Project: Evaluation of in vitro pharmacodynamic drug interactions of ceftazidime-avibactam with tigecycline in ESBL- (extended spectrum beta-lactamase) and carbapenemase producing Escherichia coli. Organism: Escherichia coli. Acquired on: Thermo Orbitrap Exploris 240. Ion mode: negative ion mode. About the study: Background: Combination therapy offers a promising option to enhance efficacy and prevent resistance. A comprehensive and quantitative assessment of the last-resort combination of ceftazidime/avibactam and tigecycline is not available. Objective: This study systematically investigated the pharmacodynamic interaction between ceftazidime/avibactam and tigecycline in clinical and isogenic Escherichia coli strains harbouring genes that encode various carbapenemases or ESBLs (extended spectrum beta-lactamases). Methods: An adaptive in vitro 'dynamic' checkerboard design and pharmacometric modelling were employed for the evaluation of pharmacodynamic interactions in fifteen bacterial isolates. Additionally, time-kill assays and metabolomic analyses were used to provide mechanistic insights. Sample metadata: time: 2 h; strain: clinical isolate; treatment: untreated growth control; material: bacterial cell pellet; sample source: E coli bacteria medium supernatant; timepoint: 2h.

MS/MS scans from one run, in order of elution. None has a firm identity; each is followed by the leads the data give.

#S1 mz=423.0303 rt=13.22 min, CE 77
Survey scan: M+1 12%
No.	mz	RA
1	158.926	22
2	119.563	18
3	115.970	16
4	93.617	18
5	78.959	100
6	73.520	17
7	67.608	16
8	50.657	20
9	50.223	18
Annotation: Likely Thiamine pyrophosphate, Cc1ncc(C[n+]2csc(CCOP(=O)([O-])OP(=O)(O)O)c2C)c(N)n1 (C12H18N4O7P2S, [M-H]-). Much of the strong signal is not assigned to this ion.

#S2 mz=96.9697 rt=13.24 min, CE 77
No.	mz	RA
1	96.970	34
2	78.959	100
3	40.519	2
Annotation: Ion formula CH2ClO3-; adduct and structure open. This scan alone may not settle the call. (p = 0.91).
Possible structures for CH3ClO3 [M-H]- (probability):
chloromethanetriol, OC(O)(O)Cl: 0.15
none of these: 0.85

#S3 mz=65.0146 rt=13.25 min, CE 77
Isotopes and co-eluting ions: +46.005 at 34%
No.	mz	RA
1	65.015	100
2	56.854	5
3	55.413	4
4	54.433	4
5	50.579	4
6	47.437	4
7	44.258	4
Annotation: Ion formula C3HN2-; adduct and structure open. This scan alone may not settle the call.

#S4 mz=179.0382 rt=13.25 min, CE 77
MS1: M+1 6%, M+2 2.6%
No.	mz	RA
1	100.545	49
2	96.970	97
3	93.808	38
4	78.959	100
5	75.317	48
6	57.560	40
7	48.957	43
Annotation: Reads as inorganic or metal-containing ion. (p = 0.80)

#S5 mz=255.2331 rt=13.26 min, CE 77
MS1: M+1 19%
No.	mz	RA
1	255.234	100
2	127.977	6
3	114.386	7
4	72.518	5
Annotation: Ion formula C16H31O2-; adduct and structure open. This scan alone may not settle the call.

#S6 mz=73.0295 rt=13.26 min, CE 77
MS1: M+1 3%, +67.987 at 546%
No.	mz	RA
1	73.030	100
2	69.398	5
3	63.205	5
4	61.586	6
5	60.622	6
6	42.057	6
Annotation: Ion formula C3H5O2-; adduct and structure open. This scan alone may not settle the call.

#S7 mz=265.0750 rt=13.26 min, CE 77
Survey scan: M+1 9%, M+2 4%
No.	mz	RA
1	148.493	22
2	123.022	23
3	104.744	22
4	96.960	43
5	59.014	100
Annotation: Tentative composition C10H17O6S-. (p = 0.76)

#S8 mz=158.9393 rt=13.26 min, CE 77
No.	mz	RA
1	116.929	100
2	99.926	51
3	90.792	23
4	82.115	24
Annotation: Reads as inorganic or metal-containing ion. This scan alone may not settle the call. (p = 0.78)
